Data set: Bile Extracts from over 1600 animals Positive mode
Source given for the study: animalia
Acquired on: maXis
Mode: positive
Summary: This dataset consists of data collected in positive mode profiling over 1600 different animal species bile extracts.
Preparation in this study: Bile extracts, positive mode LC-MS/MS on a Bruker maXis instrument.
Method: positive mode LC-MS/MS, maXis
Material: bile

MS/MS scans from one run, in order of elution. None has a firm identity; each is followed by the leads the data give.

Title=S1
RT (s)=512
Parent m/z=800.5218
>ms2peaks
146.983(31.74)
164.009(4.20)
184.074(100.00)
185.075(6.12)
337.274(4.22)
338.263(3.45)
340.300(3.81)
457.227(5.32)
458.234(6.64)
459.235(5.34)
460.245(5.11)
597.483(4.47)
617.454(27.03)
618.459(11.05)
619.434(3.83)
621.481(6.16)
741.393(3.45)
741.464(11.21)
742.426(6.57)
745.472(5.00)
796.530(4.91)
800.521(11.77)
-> Probably PC 38:8;O, C46H76NO9P, as [M+H-H2O]+. Confidence 0.74.
Peak formulas, by exact mass: 800.521 C46H75NO8P+ (precursor) | 745.472 C43H70O8P+ loss of C3H5N | 460.245 C22H39NO7P+ | 458.234 C22H37NO7P+ | 337.274 C21H37O3+ | 184.074 C5H15NO4P+ | 164.009 C4H7NO4P+ | 146.983 C4H4O4P+

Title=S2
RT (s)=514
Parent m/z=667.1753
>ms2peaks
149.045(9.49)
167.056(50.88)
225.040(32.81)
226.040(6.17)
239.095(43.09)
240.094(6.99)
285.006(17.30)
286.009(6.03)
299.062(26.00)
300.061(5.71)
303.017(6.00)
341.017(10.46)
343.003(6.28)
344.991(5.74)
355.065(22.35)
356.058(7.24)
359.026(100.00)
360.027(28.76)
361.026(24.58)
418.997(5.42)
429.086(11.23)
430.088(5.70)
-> Likely siloxane background ion. Confidence 0.95.

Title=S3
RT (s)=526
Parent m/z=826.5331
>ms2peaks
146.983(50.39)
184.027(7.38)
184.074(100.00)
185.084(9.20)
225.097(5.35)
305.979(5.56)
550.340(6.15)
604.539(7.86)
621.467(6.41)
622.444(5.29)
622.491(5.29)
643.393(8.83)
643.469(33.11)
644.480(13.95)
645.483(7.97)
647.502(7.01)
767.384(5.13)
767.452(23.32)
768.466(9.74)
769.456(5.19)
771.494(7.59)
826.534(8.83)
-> Tentatively the lipid PC 40:9;O (C48H78NO9P, [M+H-H2O]+). A better scan would help confirm this. Confidence 0.70.
Peak formulas, by exact mass: 826.534 C48H77NO8P+ (precursor) | 771.494 C45H72O8P+ loss of C3H5N | 622.491 C37H69NO4P+ | 146.983 C4H4O4P+

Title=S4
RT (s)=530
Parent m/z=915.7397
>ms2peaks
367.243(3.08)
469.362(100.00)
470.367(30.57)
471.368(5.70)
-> Tentative composition C58H100NaO6+. Confidence 0.76.

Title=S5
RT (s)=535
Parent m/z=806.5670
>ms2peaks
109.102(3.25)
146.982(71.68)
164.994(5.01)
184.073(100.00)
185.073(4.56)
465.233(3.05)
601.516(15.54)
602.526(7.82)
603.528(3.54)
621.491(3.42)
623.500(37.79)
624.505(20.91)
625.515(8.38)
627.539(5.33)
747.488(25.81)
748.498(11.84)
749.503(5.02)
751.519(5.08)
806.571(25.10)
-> Tentative composition C44H82NNaO8P+. Class: Glycerophospholipids. Confidence 0.74.
Peak formulas, by exact mass: 806.571 C44H82NNaO8P+ (precursor) | 747.488 C41H73NaO8P+ loss of C3H9N | 146.982 C2H5NaO4P+

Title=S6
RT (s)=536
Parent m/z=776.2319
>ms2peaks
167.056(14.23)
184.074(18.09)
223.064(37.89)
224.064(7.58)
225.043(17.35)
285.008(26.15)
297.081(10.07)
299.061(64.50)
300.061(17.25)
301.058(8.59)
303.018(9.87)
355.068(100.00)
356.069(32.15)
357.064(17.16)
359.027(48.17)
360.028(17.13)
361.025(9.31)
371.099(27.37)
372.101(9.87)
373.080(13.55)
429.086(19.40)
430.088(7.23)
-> Likely siloxane background ion. Confidence 0.95.

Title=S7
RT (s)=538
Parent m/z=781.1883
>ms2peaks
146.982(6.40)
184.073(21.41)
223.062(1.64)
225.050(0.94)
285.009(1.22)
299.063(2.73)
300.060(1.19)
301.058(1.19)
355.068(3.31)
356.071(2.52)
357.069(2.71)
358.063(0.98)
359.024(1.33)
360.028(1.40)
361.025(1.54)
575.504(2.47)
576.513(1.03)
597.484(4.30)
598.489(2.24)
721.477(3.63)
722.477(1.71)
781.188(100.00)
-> Likely siloxane background ion. A better scan would help confirm this. Confidence 0.93.

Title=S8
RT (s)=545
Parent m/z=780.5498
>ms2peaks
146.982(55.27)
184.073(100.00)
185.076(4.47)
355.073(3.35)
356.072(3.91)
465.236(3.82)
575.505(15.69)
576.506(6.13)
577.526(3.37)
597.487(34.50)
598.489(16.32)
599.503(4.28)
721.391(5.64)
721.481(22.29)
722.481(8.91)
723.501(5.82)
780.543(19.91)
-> Tentative composition C42H80NNaO8P+. Class: Glycerophospholipids. Confidence 0.62.
Peak formulas, by exact mass: 780.543 C42H80NNaO8P+ (precursor) | 721.481 C39H71NaO8P+ loss of C3H9N | 146.982 C2H5NaO4P+
